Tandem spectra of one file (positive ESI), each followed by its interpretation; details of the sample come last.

{"id": "F1", "pepmass": 806.5699, "z": "1+", "x": [57.0705,86.0963,146.9805,184.0724,623.4995,624.5049,746.4817,747.4922,748.4940,788.5577,789.5562,806.5658], "y": [0.01,0.07,0.01,0.13,0.09,0.01,0.01,0.37,0.05,0.02,0.01,1.00], "label": ["","C5H12N+","","","","","","C41H73NaO8P+ (C3H9N lost)","","C44H80NNaO7P+ (H2O lost)","","C44H82NNaO8P+ (precursor)"]}
ID: Likely the lipid PC 36:3 (C44H82NO8P, [M+Na]+).

{"id": "F2", "pepmass": 864.5746, "x": [55.0174,72.0804,86.0962,102.0943,104.1072,184.0718,185.0789,341.2966,526.3052,574.7800,681.5070,682.5054,805.4965,806.4988,820.5436,846.5609,846.5928,864.5682], "y": [0.01,0.02,0.07,0.01,0.01,0.05,0.01,0.01,0.01,0.01,0.05,0.02,0.27,0.05,0.01,0.02,0.02,1.00], "label": ["","C4H10N+","C5H12N+","","","","","","","","","","C43H75NaO10P+ (C3H9N lost)","","","C46H82NNaO9P+ (H2O lost)","","C46H84NNaO10P+ (precursor)"]}
ID: Best ion formula, uncertain: C46H84NNaO10P+.

{"id": "F3", "pepmass": 822.5650, "z": "1+", "x": [86.0961,98.9859,184.0724,185.0732,639.4951,763.4868,764.4893,804.5813,822.5616], "y": [0.05,0.01,0.87,0.01,0.07,0.18,0.01,0.02,1.00], "label": ["C5H12N+","","C5H15NO4P+","","","C43H72O9P+ (C3H9N lost)","","","C46H81NO9P+ (precursor)"]}
ID: Likely formula C46H80NO9P ([M+H]+, ion C46H81NO9P+).

{"id": "F4", "pepmass": 743.5701, "z": "1+", "x": [86.0963,146.9816,184.0727,560.5004,561.5028,684.4123,684.4923,685.4928,743.5667], "y": [0.06,0.03,0.03,0.14,0.01,0.01,0.31,0.04,1.00], "label": ["C5H12N+","C2H5NaO4P+","","","","","C36H72NNaO7P+ (C3H9N lost)","","C39H81N2NaO7P+ (precursor)"]}
ID: Likely the lipid SM 34:0;O3 (C39H81N2O7P, [M+Na]+).

{"id": "F5", "pepmass": 812.5816, "z": "1+", "x": [86.0965,184.0726,185.0757,744.5135,780.5463,794.5681,795.5705], "y": [0.03,1.00,0.02,0.01,0.03,0.90,0.15], "label": ["","C5H15NO4P+","","","","C45H81NO8P+ (H2O lost)",""]}
ID: Likely formula C45H82NO9P ([M+H]+, ion C45H83NO9P+).

{"id": "F6", "pepmass": 838.5590, "z": "1+", "x": [60.0824,86.0974,105.0694,146.9799,184.0728,242.0927,500.3132,550.2499,655.4879,656.4890,779.4777,780.4757,780.5486,804.5567,820.5478,821.5474,822.5587,838.5546], "y": [0.02,0.05,0.01,0.02,0.34,0.01,0.01,0.01,0.12,0.02,0.14,0.02,0.02,0.04,0.07,0.02,0.01,1.00], "label": ["","C5H12N+","","","C5H15NO4P+","","C26H47NO6P+","","","","","C42H71NO10P+ (C4H10 lost)","C44H79NO8P+ (C2H2O2 lost)","","C46H79NO9P+ (H2O lost)","","","C46H81NO10P+ (precursor)"]}
ID: Likely the lipid PC 38:6;O2 (C46H80NO10P, [M+H]+).

{"id": "F7", "pepmass": 630.4482, "z": "1+", "x": [43.0539,86.0962,104.1071,146.9812,181.0047,199.0209,311.2511,350.2083,401.2741,425.3954,571.3712,572.3754,630.4465], "y": [0.01,0.15,1.00,0.04,0.02,0.02,0.01,0.01,0.01,0.04,0.69,0.07,0.86], "label": ["","C5H12N+","C5H14NO+","C2H5NaO4P+","","","","","","","C29H57NaO7P+ (C3H9N lost)","","C32H66NNaO7P+ (precursor)"]}
ID: Likely the lipid LPC 24:0 (C32H66NO7P, [M+Na]+).

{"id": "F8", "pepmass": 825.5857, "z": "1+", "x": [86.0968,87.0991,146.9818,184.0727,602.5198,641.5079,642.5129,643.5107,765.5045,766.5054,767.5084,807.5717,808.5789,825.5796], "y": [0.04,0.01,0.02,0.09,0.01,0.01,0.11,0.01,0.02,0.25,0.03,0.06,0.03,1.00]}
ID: Losses from the precursor: H2O to 807.5717. Fragments with one fitting formula: 86.0968 C5H12N+.

{"id": "F9", "pepmass": 433.3336, "z": "1+", "x": [41.0390,43.0550,57.0704,71.0858,81.0697,83.0855,85.1012,86.1045,95.0866,99.1151,107.0843,149.0225,150.0257,167.0326,184.0727], "y": [0.01,0.15,0.57,1.00,0.02,0.03,0.75,0.01,0.01,0.01,0.01,0.44,0.02,0.01,0.02], "label": ["","C3H7+","C4H9+","C5H11+","","","C6H13+","","","","","C8H5O3+","","",""]}
ID: Likely formula C27H44O4 ([M+H]+, ion C27H45O4+).
Ranked candidates for C27H44O4 [M+H]+: CC(C)CCCCCCCOC(=O)c1ccccc1C(=O)OCCCCCCC(C)C 0.14 | 2-O-decyl 1-O-nonyl benzene-1,2-dicarboxylate, CCCCCCCCCCOC(=O)c1ccccc1C(=O)OCCCCCCCCC 0.09 | none of these 0.77

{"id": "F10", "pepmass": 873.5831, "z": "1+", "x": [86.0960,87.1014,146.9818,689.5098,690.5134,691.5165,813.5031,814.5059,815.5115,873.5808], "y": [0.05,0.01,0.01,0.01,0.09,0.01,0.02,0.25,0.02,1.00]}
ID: Losses from the precursor: C3H9N to 814.5059. Fragments with one fitting formula: 86.0960 C5H12N+. Commonly read as 86.0960 (leucine or isoleucine immonium), though other structures fit.

{"id": "F11", "pepmass": 723.5431, "z": "1+", "x": [61.0839,86.0963,104.1051,146.9812,149.0918,166.0602,184.0724,185.0759,186.0737,500.4753,540.4742,541.4794,664.4667,665.4723,693.9998,723.5405], "y": [0.01,0.14,0.01,0.04,0.01,0.01,0.04,0.01,0.01,0.01,0.24,0.02,0.49,0.08,0.01,1.00], "label": ["","C5H12N+","","C2H5NaO4P+","","","","","","","","","C36H68NNaO6P+ (C3H9N lost)","","","C39H77N2NaO6P+ (precursor)"]}
ID: Tentatively the lipid SM 34:2;O2 (C39H77N2O6P, [M+Na]+).

{"id": "F12", "pepmass": 832.5849, "z": "1+", "x": [71.0736,86.0966,146.9816,147.9855,184.0719,279.2675,415.3509,549.2704,645.4329,649.5138,674.4368,764.5459,771.5021,773.5059,774.5144,814.5361,814.6177,832.5826], "y": [0.01,0.07,0.01,0.01,0.23,0.01,0.01,0.01,0.02,0.08,0.01,0.01,0.01,0.27,0.04,0.02,0.01,1.00], "label": ["","C5H12N+","C2H5NaO4P+","","","","","","","","","","","C43H75NaO8P+ (C3H9N lost)","C43H76NaO8P+•","","","C46H84NNaO8P+ (precursor)"]}
ID: Best ion formula, uncertain: C46H84NNaO8P+. Class: Glycerophospholipids.

{"id": "F13", "pepmass": 860.6147, "z": "1+", "x": [250.2533,262.2519,280.2632,500.4806,501.4865,518.4918,519.4948,536.5032,680.5428,842.5969,843.6001], "y": [0.02,0.20,0.03,0.10,0.01,1.00,0.10,0.07,0.04,0.40,0.07], "label": ["","C18H32N+","","C34H62NO+","","C34H64NO2+","","C34H66NO3+","","C46H84NO12+ (H2O lost)",""]}
ID: Tentatively the lipid Hex2Cer 34:2;O2 (C46H85NO13, [M+H]+).

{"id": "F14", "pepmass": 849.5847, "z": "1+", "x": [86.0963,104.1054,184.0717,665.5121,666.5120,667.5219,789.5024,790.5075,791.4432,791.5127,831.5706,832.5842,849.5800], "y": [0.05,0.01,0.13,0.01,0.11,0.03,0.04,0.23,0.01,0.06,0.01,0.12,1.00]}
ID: Losses from the precursor: C3H9N to 790.5075. Fragments with one fitting formula: 86.0963 C5H12N+.

{"id": "F15", "pepmass": 842.5930, "z": "1+", "x": [86.0968,104.1063,124.9984,184.0724,185.0754,324.9994,453.1890,518.4818,659.4675,676.4487,702.4618,703.4655,742.4971,743.4996,783.4567,806.5629,824.5759,842.5874], "y": [0.06,0.04,0.03,1.00,0.03,0.01,0.01,0.02,0.01,0.01,0.02,0.01,0.11,0.02,0.01,0.03,0.08,0.95], "label": ["C5H12N+","","","C5H15NO4P+","","","","","","","","","C40H73NO9P+ (C6H12O lost)","","","","C46H83NO9P+ (H2O lost)","C46H85NO10P+ (precursor)"]}
ID: Tentatively the lipid PC 38:4;O2 (C46H84NO10P, [M+H]+).

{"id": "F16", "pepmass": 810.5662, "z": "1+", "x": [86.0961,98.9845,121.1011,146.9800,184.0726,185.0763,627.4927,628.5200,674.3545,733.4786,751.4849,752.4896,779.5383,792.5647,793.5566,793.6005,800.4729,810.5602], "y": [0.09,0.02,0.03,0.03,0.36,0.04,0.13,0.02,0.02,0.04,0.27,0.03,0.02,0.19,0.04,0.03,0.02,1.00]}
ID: Fragments with one fitting formula: 121.1011 C9H13+, 86.0961 C5H12N+.

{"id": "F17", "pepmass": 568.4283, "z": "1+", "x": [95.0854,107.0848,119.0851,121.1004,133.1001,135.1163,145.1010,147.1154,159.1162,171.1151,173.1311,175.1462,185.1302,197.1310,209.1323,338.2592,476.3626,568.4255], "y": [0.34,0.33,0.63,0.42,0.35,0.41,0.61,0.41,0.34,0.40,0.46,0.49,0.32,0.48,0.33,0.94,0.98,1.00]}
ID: Fragments with one fitting formula: 159.1162 C12H15+, 145.1010 C11H13+, 135.1163 C10H15+, 119.0851 C9H11+, 95.0854 C7H11+.

{"id": "F18", "pepmass": 699.5435, "z": "1+", "x": [86.0967,109.1005,146.9818,147.0778,184.0723,263.2369,264.2649,265.2670,285.2238,338.2706,494.4848,516.4734,517.4778,519.4964,640.4666,641.4715,682.5539,699.5397], "y": [0.09,0.01,0.07,0.01,0.05,0.01,0.01,0.01,0.01,0.02,0.01,0.17,0.01,0.02,0.57,0.10,0.01,1.00], "label": ["C5H12N+","","C2H5NaO4P+","","","","","","","","","","","","C34H68NNaO6P+ (C3H9N lost)","","","C37H77N2NaO6P+ (precursor)"]}
ID: Likely formula C37H77N2O6P ([M+Na]+, ion C37H77N2NaO6P+). A better scan would help confirm this.

{"id": "F19", "pepmass": 124.9997, "x": [45.0343,55.0541,62.9646,80.9742,98.9840,124.9991], "y": [1.00,0.06,0.02,0.55,0.99,0.08], "label": ["C2H5O+ (HPO3 lost)","","","H2O3P+ (C2H4O lost)","H4O4P+ (C2H2 lost)","C2H6O4P+ (precursor)"]}
ID: Likely formula C2H5O4P ([M+H]+, ion C2H6O4P+).
Ranked candidates: O=P1(O)OCCO1 as [M+H]+ 0.39 | 2-Hydroxyethyl phosphate, O=P(O)(O)OCCO as [M+H-H2O]+ 0.08 | none of these 0.53

{"id": "F20", "pepmass": 812.5441, "z": "1+", "x": [86.0960,146.9815,184.0723,388.1836,516.7619,541.3821,611.4593,629.4711,630.4614,665.3760,724.4525,725.4563,735.4578,753.4535,754.4566,794.5449,795.5340,796.5420], "y": [0.26,0.09,0.31,0.07,0.07,0.05,0.13,0.10,0.05,0.17,1.00,0.12,0.11,0.34,0.07,0.11,0.09,0.06], "label": ["C5H12N+","","C5H15NO4P+","","","C27H58O8P+","","","C38H65NO4P+ (C6H14O6 lost)","","C39H67NO9P+ (C5H12O lost)","","C41H68O9P+ (C3H11NO lost)","","","","",""]}
ID: Best ion formula, uncertain: C44H79NO10P+. This spectrum alone may not be enough to confirm it.

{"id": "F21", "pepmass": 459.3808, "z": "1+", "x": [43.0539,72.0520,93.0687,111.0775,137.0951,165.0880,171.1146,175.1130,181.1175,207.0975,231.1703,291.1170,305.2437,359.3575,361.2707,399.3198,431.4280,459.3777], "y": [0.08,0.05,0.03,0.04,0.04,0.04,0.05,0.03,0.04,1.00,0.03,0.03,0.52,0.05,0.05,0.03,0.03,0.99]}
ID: Fragments with one fitting formula: 43.0539 C3H7+. Ranked ion formulas (unconfirmed): C25H51N2O5+, score 0.14.

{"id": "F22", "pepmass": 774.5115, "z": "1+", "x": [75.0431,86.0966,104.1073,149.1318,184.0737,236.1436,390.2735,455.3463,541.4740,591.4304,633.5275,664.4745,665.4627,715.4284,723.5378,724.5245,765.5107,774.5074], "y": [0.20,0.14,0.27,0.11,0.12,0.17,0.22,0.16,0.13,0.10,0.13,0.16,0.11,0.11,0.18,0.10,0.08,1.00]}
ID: Fragments with one fitting formula: 149.1318 C11H17+, 104.1073 C5H14NO+, 86.0966 C5H12N+, 75.0431 C3H7O2+. Commonly read as 104.1073 (choline), though other structures fit.

{"id": "F23", "pepmass": 588.4384, "z": "1+", "x": [57.0327,59.0620,86.0956,97.1012,104.1069,155.1100,159.1143,175.1468,263.2326,281.2439,529.3615,530.3637,588.4336], "y": [0.01,0.01,0.09,0.03,0.75,0.01,0.01,0.01,0.02,0.05,1.00,0.09,0.88], "label": ["","","C5H12N+","","C5H14NO+","","","","","C16H34NaO2+","C27H55NaO6P+ (C3H9N lost)","","C30H64NNaO6P+ (precursor)"]}
ID: Likely the lipid LPC O-22:0 (C30H64NO6P, [M+Na]+).

{"id": "F24", "pepmass": 834.5962, "z": "1+", "x": [184.0722,224.2362,236.2360,254.2469,264.2679,282.2784,462.4648,474.4655,476.4783,492.4765,493.4782,510.4849,654.5254,816.5822,817.5858], "y": [0.04,0.01,0.19,0.02,0.06,0.01,0.02,0.10,0.02,1.00,0.09,0.06,0.04,0.37,0.06], "label": ["","","C16H30N+","","C18H34N+","","","C32H60NO+","","C32H62NO2+","","C32H64NO3+","","C44H82NO12+ (H2O lost)",""]}
ID: Tentatively the lipid Hex2Cer 32:1;O2 (C44H83NO13, [M+H]+).

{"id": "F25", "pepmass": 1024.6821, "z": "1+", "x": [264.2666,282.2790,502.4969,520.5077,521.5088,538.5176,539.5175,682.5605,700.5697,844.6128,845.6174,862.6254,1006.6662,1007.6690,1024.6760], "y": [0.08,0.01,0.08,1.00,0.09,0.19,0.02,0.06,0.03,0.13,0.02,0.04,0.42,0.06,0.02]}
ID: Ion formula C52H98NO18+; adduct and structure open. Some main peaks are unassigned, so the spectrum may be mixed.

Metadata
Sample origin: Homo sapiens
Acquired on: 6545 Q-TOF LC/MS
Title: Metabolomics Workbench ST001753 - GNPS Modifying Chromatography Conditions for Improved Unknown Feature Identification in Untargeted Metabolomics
Tags: GNPS
